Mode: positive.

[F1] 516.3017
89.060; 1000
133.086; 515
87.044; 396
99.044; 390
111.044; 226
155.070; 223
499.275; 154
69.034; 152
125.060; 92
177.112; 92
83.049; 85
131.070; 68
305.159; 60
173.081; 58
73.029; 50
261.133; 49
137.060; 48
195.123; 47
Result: Ion formula probably C22H46NO12+. Retention 116 s.
Peak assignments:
  69.034 = C4H5O+
  73.029 = C3H5O2+
  83.049 = C5H7O+
  87.044 = C4H7O2+
  89.060 = C4H9O2+
  99.044 = C5H7O2+
  111.044 = C6H7O2+
  125.060 = C7H9O2+
  131.070 = C6H11O3+
  133.086 = C6H13O3+
  137.060 = C8H9O2+
  155.070 = C8H11O3+
  173.081 = C8H13O4+
  177.112 = C8H17O4+
  195.123 = C8H19O5+
  261.133 = C12H21O6+
  499.275 = C22H43O12+ loss of NH3
Possible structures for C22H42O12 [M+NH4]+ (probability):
  OCCOCCOCCOCCOC1COC2C(OCCOCCOCCOCCO)COC12: 0.28
  O=C(CCCCC(=O)OCCOCCOCCOCCO)OCCOCCOCCOCCO: 0.06
  OCCOCCOCCOCCOCCOC1COC2C(OCCOCCOCCO)COC12 (in silico): 0.03
  not listed: 0.63

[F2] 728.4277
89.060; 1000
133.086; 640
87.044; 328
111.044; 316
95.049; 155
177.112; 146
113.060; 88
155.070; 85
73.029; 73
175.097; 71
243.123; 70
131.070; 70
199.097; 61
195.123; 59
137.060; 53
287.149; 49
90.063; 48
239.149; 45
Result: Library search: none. Formula: undetermined. By mass alone: 89.060 C4H9O2+, 87.044 C4H7O2+, 73.029 C3H5O2+. Retention 117 s.

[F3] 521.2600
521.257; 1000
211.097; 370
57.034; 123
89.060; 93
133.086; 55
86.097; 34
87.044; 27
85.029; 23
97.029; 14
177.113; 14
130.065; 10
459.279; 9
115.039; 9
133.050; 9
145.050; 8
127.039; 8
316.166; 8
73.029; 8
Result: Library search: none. Formula: undetermined. By mass alone: 89.060 C4H9O2+, 87.044 C4H7O2+, 86.097 C5H12N+, 85.029 C4H5O2+, 57.034 C3H5O+. Retention 117 s.

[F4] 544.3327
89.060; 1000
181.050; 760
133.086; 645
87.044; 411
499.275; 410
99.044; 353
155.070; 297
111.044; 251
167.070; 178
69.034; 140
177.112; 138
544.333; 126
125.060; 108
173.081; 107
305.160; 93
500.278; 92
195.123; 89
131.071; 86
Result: Ion formula probably C24H50NO12+. Retention 117 s.
Peak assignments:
  69.034 = C4H5O+
  87.044 = C4H7O2+
  89.060 = C4H9O2+
  99.044 = C5H7O2+
  111.044 = C6H7O2+
  125.060 = C7H9O2+
  131.071 = C6H11O3+
  133.086 = C6H13O3+
  155.070 = C8H11O3+
  167.070 = C9H11O3+
  173.081 = C8H13O4+
  177.112 = C8H17O4+
  181.050 = C9H9O4+
  195.123 = C8H19O5+
  499.275 = C22H43O12+ loss of C2H7N
  544.333 = precursor

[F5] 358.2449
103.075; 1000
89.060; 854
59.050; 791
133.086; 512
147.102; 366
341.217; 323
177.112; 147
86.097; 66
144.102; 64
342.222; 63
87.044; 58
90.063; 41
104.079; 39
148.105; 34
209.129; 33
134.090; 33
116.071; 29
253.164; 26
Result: Likely COCCOCCOCCOCCOCCOCCOCCO (C15H32O8, [M+NH4]+). Class: Organooxygen compounds. Retention 117 s.
Peak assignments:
  59.050 = C3H7O+
  87.044 = C4H7O2+
  89.060 = C4H9O2+
  103.075 = C5H11O2+ from *CCOCCOC
  133.086 = C6H13O3+
  147.102 = C7H15O3+ from *CCOCCOCCOC
  177.112 = C8H17O4+ loss of C7H19NO4
  341.217 = C15H33O8+ loss of NH3
Possible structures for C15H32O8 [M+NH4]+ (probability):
  COCCOCCOCCOCCOCCOCCOCCO: 0.74
  not listed: 0.26

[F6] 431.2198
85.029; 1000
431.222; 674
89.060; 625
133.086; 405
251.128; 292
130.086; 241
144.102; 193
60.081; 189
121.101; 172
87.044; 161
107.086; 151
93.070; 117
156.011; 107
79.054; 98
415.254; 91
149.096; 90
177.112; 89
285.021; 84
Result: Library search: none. Formula: undetermined. By mass alone: 121.101 C9H13+, 107.086 C8H11+, 93.070 C7H9+, 89.060 C4H9O2+, 87.044 C4H7O2+, 85.029 C4H5O2+, 79.054 C6H7+, 60.081 C3H10N+. Retention 118 s.

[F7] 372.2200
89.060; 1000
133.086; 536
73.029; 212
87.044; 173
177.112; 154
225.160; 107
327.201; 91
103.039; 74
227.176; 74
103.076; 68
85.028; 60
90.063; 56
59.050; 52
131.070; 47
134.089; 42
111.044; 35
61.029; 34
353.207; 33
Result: C15H34NO9+; most likely C15H30O9 as [M+NH4]+. No structure assigned. Class: Carboxylic acids and derivatives. A better scan would help confirm this. Retention 118 s.
Peak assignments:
  59.050 = C3H7O+
  73.029 = C3H5O2+
  85.028 = C4H5O2+
  87.044 = C4H7O2+
  89.060 = C4H9O2+
  103.039 = C4H7O3+
  103.076 = C5H11O2+
  131.070 = C6H11O3+
  133.086 = C6H13O3+
  177.112 = C8H17O4+ loss of C7H17NO5
  327.201 = C14H31O8+ loss of CH3NO
Possible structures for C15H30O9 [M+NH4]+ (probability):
  O=COCCOCCOCCOCCOCCOCCOCCO (in silico): 0.18
  O=C(O)CCOCCOCCOCCOCCOCCOCCO: 0.04
  not listed: 0.78

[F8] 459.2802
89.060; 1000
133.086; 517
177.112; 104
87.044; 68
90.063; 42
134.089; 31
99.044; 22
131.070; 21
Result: Likely decaethylene glycol, OCCOCCOCCOCCOCCOCCOCCOCCOCCOCCO (C20H42O11, [M+H]+). Retention 118 s.
Peak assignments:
  87.044 = C4H7O2+
  89.060 = C4H9O2+ from *CCOCCO
  133.086 = C6H13O3+ from *CCOCCOCCO
  177.112 = C8H17O4+ from *CCOCCOCCOCCO
Possible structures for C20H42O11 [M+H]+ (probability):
  decaethylene glycol, OCCOCCOCCOCCOCCOCCOCCOCCOCCOCCO: 0.78
  not listed: 0.22

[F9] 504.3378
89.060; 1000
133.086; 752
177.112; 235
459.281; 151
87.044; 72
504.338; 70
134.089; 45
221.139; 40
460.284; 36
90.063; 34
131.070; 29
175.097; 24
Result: [M+NH4]+ of C22H46O11; best candidate, uncertain: CCOCCOCCOCCOCCOCCOCCOCCOCCOCCOCCO. Class: Organooxygen compounds. Retention 119 s.
Peak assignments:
  87.044 = C4H7O2+
  89.060 = C4H9O2+
  133.086 = C6H13O3+
  177.112 = C8H17O4+
  459.281 = C20H43O11+ loss of C2H7N
  504.338 = precursor
Possible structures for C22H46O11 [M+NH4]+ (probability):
  CCOCCOCCOCCOCCOCCOCCOCCOCCOCCOCCO: 0.64
  OCCOCCOCCOCCOCCCCOCCOCCOCCOCCOCCO: 0.03
  not listed: 0.33

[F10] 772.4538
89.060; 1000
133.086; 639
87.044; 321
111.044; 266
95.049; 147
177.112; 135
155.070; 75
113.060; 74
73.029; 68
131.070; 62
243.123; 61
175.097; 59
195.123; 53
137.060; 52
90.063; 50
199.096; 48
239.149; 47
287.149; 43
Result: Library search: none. Formula: undetermined. By mass alone: 89.060 C4H9O2+, 87.044 C4H7O2+, 73.029 C3H5O2+. Retention 120 s.

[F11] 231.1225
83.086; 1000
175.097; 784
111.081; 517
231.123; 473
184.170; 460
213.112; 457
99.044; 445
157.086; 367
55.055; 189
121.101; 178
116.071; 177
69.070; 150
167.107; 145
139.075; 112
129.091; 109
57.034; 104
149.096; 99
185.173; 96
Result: C11H19O5+; most likely C11H18O5 as [M+H]+. No structure assigned. Retention 120 s.
Peak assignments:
  55.055 = C4H7+ loss of C7H12O5
  57.034 = C3H5O+ loss of C8H14O4
  69.070 = C5H9+ loss of C6H10O5
  83.086 = C6H11+ loss of C5H8O5
  99.044 = C5H7O2+ loss of C6H12O3
  111.081 = C7H11O+ loss of C4H8O4
  121.101 = C9H13+ loss of C2H6O5
  129.091 = C7H13O2+ loss of C4H6O3
  139.075 = C8H11O2+ loss of C3H8O3
  149.096 = C10H13O+ loss of CH6O4
  157.086 = C8H13O3+ loss of C3H6O2
  167.107 = C10H15O2+ loss of CH2O2 + H2O
  175.097 = C8H15O4+ loss of C3H4O
  213.112 = C11H17O4+ loss of H2O
  231.123 = precursor
Possible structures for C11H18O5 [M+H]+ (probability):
  8-(oxiran-2-ylmethoxy)-8-oxooctanoic acid, O=C(O)CCCCCCC(=O)OCC1CO1: 0.23
  not listed: 0.77

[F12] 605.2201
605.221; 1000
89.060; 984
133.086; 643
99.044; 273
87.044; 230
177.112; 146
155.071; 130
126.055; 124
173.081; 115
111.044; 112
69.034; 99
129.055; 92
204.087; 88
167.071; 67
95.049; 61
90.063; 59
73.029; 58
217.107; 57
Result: Tentatively Lyoniresinol 9'-glucoside, COc1cc(C2c3c(cc(OC)c(O)c3OC)CC(CO)C2COC2OC(CO)C(O)C(O)C2O)cc(OC)c1O or a related isomer (C28H38O13, [M+Na]+). A better scan would help confirm this. Retention 121 s.
Peak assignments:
  69.034 = C4H5O+
  73.029 = C3H5O2+
  87.044 = C4H7O2+
  89.060 = C4H9O2+
  95.049 = C6H7O+
  99.044 = C5H7O2+
  111.044 = C6H7O2+
  129.055 = C6H9O3+
  133.086 = C6H13O3+
  155.071 = C8H11O3+
  167.071 = C9H11O3+
  173.081 = C8H13O4+
  177.112 = C8H17O4+
  217.107 = C10H17O5+
  605.221 = precursor
Possible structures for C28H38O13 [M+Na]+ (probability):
  Lyoniresinol 9'-glucoside, COc1cc(C2c3c(cc(OC)c(O)c3OC)CC(CO)C2COC2OC(CO)C(O)C(O)C2O)cc(OC)c1O: 0.23
  Lyoniresinol 9-glucoside, COc1cc(C2c3c(cc(OC)c(O)c3OC)CC(COC3OC(CO)C(O)C(O)C3O)C2CO)cc(OC)c1O: 0.04
  COc1cc(C2c3c(cc(OC)c(O)c3OC)CC(CO)C2C2(OC)OC(CO)C(O)C(O)C2O)cc(OC)c1O: 0.03
  not listed: 0.70

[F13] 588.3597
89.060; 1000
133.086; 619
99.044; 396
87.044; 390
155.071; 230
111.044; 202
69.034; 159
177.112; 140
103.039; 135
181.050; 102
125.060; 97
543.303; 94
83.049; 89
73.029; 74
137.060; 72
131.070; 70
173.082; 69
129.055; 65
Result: C26H54NO13+; most likely C26H50O13 as [M+NH4]+. No structure assigned. Retention 122 s.
Peak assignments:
  69.034 = C4H5O+
  73.029 = C3H5O2+
  83.049 = C5H7O+
  87.044 = C4H7O2+
  89.060 = C4H9O2+
  99.044 = C5H7O2+
  103.039 = C4H7O3+
  111.044 = C6H7O2+
  125.060 = C7H9O2+
  129.055 = C6H9O3+
  131.070 = C6H11O3+
  133.086 = C6H13O3+
  137.060 = C8H9O2+
  155.071 = C8H11O3+
  173.082 = C8H13O4+
  177.112 = C8H17O4+
  181.050 = C9H9O4+
  543.303 = C24H47O13+ loss of C2H7N

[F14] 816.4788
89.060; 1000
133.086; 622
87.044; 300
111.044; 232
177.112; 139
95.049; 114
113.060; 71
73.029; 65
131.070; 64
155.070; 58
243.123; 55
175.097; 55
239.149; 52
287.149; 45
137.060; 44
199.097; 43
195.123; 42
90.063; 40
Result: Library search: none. Formula: undetermined. By mass alone: 89.060 C4H9O2+, 87.044 C4H7O2+, 73.029 C3H5O2+. Retention 122 s.

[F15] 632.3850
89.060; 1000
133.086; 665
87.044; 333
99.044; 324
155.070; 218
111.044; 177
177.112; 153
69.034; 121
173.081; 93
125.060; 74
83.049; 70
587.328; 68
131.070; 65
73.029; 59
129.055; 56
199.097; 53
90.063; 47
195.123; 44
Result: Ion formula probably C28H58NO14+. Retention 123 s.
Peak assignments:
  69.034 = C4H5O+
  73.029 = C3H5O2+
  83.049 = C5H7O+
  87.044 = C4H7O2+
  89.060 = C4H9O2+
  99.044 = C5H7O2+
  111.044 = C6H7O2+
  125.060 = C7H9O2+
  129.055 = C6H9O3+
  131.070 = C6H11O3+
  133.086 = C6H13O3+
  155.070 = C8H11O3+
  173.081 = C8H13O4+
  177.112 = C8H17O4+
  195.123 = C8H19O5+
  199.097 = C10H15O4+
  587.328 = C26H51O14+ loss of C2H7N

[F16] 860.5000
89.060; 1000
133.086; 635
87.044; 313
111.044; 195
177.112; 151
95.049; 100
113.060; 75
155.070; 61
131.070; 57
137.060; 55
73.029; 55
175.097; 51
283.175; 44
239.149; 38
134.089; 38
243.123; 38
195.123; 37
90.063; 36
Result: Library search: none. Formula: undetermined. By mass alone: 89.060 C4H9O2+, 87.044 C4H7O2+, 73.029 C3H5O2+. Retention 124 s.

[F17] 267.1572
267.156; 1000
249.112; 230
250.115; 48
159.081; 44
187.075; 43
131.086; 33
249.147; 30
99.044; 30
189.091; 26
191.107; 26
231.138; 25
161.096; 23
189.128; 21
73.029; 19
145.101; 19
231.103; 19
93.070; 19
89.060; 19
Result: Ion formula probably C13H24NaO4+. A better scan would help confirm this. Retention 125 s.

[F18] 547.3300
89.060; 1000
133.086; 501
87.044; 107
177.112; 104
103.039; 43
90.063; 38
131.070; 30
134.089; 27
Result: Likely dodecaethylene glycol, OCCOCCOCCOCCOCCOCCOCCOCCOCCOCCOCCOCCO (C24H50O13, [M+H]+). Retention 125 s.
Peak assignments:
  87.044 = C4H7O2+
  89.060 = C4H9O2+ from *CCOCCO
  103.039 = C4H7O3+
  133.086 = C6H13O3+ from *CCOCCOCCO
  177.112 = C8H17O4+ from *CCOCCOCCOCCO
Possible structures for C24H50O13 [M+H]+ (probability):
  dodecaethylene glycol, OCCOCCOCCOCCOCCOCCOCCOCCOCCOCCOCCOCCO: 0.84
  not listed: 0.16

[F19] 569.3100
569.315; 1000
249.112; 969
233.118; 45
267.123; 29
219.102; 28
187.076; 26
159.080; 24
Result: Likely dodecaethylene glycol, OCCOCCOCCOCCOCCOCCOCCOCCOCCOCCOCCOCCO (C24H50O13, [M+Na]+). This ion alone may not settle the call. Retention 125 s.
Peak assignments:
  233.118 = C14H17O3+
  249.112 = C14H17O4+
  569.315 = precursor

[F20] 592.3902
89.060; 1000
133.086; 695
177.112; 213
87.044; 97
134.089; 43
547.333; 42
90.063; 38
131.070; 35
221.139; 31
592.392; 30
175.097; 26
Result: C26H58NO13+; most likely C26H54O13 as [M+NH4]+. No structure assigned. Retention 125 s.
Peak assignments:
  87.044 = C4H7O2+
  89.060 = C4H9O2+
  133.086 = C6H13O3+
  177.112 = C8H17O4+
  547.333 = C24H51O13+ loss of C2H7N
  592.392 = precursor
Possible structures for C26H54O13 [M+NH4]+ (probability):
  CCOCCOCCOCCOCCOCCOCCOCCOCCOCCOCCOCCOCCO: 0.43
  OCCOCCOCCOCCOCCOCCCCOCCOCCOCCOCCOCCOCCO: 0.05
  not listed: 0.52

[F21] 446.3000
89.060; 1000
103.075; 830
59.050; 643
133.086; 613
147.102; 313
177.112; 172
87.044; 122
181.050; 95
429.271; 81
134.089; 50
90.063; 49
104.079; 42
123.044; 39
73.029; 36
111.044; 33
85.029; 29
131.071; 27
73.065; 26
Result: Likely nonaethylene glycol monomethyl ether, COCCOCCOCCOCCOCCOCCOCCOCCOCCO (C19H40O10, [M+NH4]+). Retention 126 s.
Peak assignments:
  59.050 = C3H7O+
  87.044 = C4H7O2+
  89.060 = C4H9O2+
  103.075 = C5H11O2+ from *CCOCCOC
  133.086 = C6H13O3+
  147.102 = C7H15O3+ from *CCOCCOCCOC
  177.112 = C8H17O4+
  181.050 = C9H9O4+
  429.271 = C19H41O10+ loss of NH3
Possible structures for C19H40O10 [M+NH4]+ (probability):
  nonaethylene glycol monomethyl ether, COCCOCCOCCOCCOCCOCCOCCOCCOCCO: 0.74
  not listed: 0.26

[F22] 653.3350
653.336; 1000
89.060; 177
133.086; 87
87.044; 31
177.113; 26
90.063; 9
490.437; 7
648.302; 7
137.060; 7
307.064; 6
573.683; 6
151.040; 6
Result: C28H54NaO15+; most likely C28H54O15 as [M+Na]+. No structure assigned. This ion alone may not settle the call. Retention 127 s.
Peak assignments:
  87.044 = C4H7O2+
  89.060 = C4H9O2+
  133.086 = C6H13O3+
  177.113 = C8H17O4+
  653.336 = precursor

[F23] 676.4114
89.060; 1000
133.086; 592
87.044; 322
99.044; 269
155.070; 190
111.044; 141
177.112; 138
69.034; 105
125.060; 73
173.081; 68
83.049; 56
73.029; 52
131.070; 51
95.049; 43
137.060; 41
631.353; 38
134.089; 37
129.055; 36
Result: Ion formula probably C30H62NO15+. Retention 127 s.
Peak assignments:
  69.034 = C4H5O+
  73.029 = C3H5O2+
  83.049 = C5H7O+
  87.044 = C4H7O2+
  89.060 = C4H9O2+
  95.049 = C6H7O+
  99.044 = C5H7O2+
  111.044 = C6H7O2+
  125.060 = C7H9O2+
  131.070 = C6H11O3+
  133.086 = C6H13O3+
  137.060 = C8H9O2+
  155.070 = C8H11O3+
  173.081 = C8H13O4+
  177.112 = C8H17O4+
Possible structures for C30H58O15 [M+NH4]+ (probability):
  CCOCCOCCOCCOCCOCCOC1COC2C(OCCOCCOCCOCCOCCOCCO)COC12 (in silico): 0.12
  not listed: 0.88

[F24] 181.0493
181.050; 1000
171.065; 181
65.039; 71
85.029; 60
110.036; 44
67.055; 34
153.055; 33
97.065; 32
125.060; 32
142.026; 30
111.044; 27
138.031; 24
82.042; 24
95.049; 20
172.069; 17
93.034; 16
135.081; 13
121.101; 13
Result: [M+H-H2O]+ of C9H10O5; best candidate, uncertain: Syringic acid, COc1cc(C(=O)O)cc(OC)c1O. Retention 128 s.
Peak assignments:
  65.039 = C5H5+ loss of C4H4O4
  67.055 = C5H7+ loss of C4H2O4
  85.029 = C4H5O2+ loss of C5H4O2
  93.034 = C6H5O+ loss of C3H4O3
  95.049 = C6H7O+ loss of C3H2O3
  97.065 = C6H9O+ loss of C3O3
  110.036 = C6H6O2+•
  111.044 = C6H7O2+ loss of C3H2O2
  125.060 = C7H9O2+ loss of C2O2
  138.031 = C7H6O3+•
  142.026 = C6H6O4+•
  153.055 = C8H9O3+ loss of CO
  181.050 = precursor
Possible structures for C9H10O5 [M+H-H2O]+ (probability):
  Syringic acid, COc1cc(C(=O)O)cc(OC)c1O: 0.56
  3-Hydroxy-4,5-dimethoxybenzoic acid, COc1cc(C(=O)O)cc(O)c1OC: 0.05
  not listed: 0.39

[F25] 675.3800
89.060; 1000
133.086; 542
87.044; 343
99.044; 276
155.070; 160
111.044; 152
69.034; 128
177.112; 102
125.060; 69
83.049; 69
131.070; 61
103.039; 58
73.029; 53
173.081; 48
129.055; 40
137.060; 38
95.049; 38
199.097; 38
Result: Ion formula probably C30H59O16+. Retention 128 s.
Peak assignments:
  69.034 = C4H5O+
  73.029 = C3H5O2+
  83.049 = C5H7O+
  87.044 = C4H7O2+
  89.060 = C4H9O2+
  99.044 = C5H7O2+
  103.039 = C4H7O3+
  111.044 = C6H7O2+
  125.060 = C7H9O2+
  131.070 = C6H11O3+
  133.086 = C6H13O3+
  155.070 = C8H11O3+
  173.081 = C8H13O4+
  177.112 = C8H17O4+

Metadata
Sample origin: Homo sapiens
Acquired on: Q Exactive
Sample: extract: ethanol-water (9:1); time: day 5; method: C18 reverse phase, positive ESI, Q Exactive; material: feces
Repository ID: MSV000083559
